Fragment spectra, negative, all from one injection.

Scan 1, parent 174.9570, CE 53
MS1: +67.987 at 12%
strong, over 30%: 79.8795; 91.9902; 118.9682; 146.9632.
Likely inorganic or metal-containing ion. Confidence 0.65. It comes off at 19.7 min.

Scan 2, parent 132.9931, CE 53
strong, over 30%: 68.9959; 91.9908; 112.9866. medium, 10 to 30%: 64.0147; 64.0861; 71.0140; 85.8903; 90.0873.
Neutral losses: HF to 112.9866. By mass alone: 71.0140 C3H3O2-. No formula scored well. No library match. The spectrum may be mixed. It comes off at 20.5 min.

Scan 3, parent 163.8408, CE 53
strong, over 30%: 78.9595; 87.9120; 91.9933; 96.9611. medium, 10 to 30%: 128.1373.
Likely inorganic or metal-containing ion. Confidence 0.65. The spectrum may be mixed. It comes off at 20.2 min.

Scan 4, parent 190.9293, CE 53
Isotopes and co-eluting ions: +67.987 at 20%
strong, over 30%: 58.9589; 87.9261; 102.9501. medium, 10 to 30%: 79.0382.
Likely inorganic or metal-containing ion. Confidence 0.65. It comes off at 20.4 min.

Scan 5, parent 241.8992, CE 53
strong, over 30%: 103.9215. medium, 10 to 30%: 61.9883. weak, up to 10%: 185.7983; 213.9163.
Likely inorganic or metal-containing ion. Confidence 0.80. It comes off at 19.9 min.

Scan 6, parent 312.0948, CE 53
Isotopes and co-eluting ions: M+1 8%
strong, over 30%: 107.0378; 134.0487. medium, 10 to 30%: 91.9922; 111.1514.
[M+HCOO]- of C10H13N5O4; best candidate, uncertain: Adenosine, Nc1ncnc2c1ncn2C1OC(CO)C(O)C1O. Confidence 0.68. It comes off at 19.7 min.
Annotated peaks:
  m/z 107.0378 C6H5NO-•
  m/z 134.0487 C7H6N2O-•
Candidates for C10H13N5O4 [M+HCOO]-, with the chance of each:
  Adenosine, Nc1ncnc2c1ncn2C1OC(CO)C(O)C1O (68%)
  none of these (32%)

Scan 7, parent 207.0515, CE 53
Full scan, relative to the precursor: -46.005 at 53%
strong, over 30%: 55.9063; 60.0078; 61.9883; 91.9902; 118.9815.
Ion formula probably C7H11O7-. A better scan would help confirm this. Much of the strong signal is not assigned to this ion. It comes off at 19.8 min.

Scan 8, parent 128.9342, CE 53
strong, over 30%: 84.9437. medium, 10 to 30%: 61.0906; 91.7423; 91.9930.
Likely inorganic or metal-containing ion. A better scan would help confirm this. Confidence 0.78. It comes off at 19.8 min.

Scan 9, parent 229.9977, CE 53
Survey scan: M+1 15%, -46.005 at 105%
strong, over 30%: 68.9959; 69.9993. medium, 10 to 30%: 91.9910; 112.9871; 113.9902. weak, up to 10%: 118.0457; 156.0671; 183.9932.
Ion formula probably C4H3F6O4-. What was isolated is the M+1 isotope of that ion. Confidence 0.81. It comes off at 19.8 min.

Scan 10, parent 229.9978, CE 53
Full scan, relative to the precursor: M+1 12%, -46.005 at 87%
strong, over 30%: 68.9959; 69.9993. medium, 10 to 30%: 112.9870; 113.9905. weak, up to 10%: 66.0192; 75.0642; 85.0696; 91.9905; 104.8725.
Ion formula probably C4H3F6O4-. What was isolated is the M+1 isotope of that ion. Confidence 0.80. It comes off at 20.3 min.

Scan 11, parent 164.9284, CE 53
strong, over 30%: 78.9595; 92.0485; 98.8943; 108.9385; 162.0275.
Likely inorganic or metal-containing ion. Confidence 0.65. The spectrum may be mixed. It comes off at 20.3 min.

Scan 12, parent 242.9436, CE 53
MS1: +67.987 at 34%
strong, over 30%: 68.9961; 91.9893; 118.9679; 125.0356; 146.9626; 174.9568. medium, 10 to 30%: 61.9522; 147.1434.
Likely inorganic or metal-containing ion. Confidence 0.80. It comes off at 20.3 min.

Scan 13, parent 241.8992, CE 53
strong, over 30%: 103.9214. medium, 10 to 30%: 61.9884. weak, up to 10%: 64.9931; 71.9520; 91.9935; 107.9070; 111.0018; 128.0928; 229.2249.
Likely inorganic or metal-containing ion. A better scan would help confirm this. Confidence 0.78. It comes off at 20.3 min.

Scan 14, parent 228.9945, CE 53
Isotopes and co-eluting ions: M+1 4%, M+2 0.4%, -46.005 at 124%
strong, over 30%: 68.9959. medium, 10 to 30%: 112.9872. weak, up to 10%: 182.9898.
Ion formula probably C4H3F6O4-. Confidence 0.84. It comes off at 20.3 min.
Annotated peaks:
  m/z 68.9959 CF3-
  m/z 182.9898 C3HF6O2- (loss of CH2O2)

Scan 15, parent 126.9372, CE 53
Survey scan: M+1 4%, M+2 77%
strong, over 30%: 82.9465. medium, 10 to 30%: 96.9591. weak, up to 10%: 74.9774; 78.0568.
Likely inorganic or metal-containing ion. Confidence 0.65. It comes off at 19.8 min.

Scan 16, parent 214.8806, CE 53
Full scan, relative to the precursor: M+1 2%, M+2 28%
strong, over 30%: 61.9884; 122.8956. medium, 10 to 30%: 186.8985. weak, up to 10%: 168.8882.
Likely inorganic or metal-containing ion. Confidence 0.80. It comes off at 19.8 min.

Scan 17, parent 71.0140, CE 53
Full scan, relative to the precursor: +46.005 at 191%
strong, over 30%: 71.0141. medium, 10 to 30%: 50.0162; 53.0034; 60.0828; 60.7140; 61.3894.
Ion formula probably C3H3O2-. It comes off at 20.3 min.

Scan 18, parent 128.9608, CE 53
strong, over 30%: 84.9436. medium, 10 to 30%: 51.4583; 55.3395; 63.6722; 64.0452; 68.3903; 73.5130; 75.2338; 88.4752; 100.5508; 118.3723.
Likely inorganic or metal-containing ion. A better scan would help confirm this. Confidence 0.78. The spectrum may be mixed. It comes off at 19.9 min.

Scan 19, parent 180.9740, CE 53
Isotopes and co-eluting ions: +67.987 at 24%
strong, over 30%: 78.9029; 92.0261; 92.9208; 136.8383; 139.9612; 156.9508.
Likely inorganic or metal-containing ion. Confidence 0.65. It comes off at 19.5 min.

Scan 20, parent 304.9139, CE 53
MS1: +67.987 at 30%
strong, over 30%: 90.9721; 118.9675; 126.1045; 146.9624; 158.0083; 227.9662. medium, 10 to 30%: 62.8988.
Likely inorganic or metal-containing ion. Confidence 0.65. It comes off at 20.4 min.

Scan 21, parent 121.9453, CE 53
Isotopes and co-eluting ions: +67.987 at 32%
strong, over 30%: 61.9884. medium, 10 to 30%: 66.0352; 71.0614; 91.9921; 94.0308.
No formula scored well. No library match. It comes off at 20.1 min.

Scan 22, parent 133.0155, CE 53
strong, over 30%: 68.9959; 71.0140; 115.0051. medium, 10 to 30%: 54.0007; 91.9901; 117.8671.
Neutral losses: H2O to 115.0051. By mass alone: 71.0140 C3H3O2-. No formula scored well. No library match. The spectrum may be mixed. It comes off at 19.9 min.

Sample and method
Species: Mus musculus
Mass spectrometer: Thermo Q Exactive Orbitrap
Sample: treatment: intracerebroventricular leptin; time: 4 h after injection; material: duodenum intestinal content; dose: 3 µg per mouse; treatment group: Leptin; chromatography: HILIC; Merck SeQuant ZIC-HILIC (150 x 2.1 mm, 5 µm)
Project: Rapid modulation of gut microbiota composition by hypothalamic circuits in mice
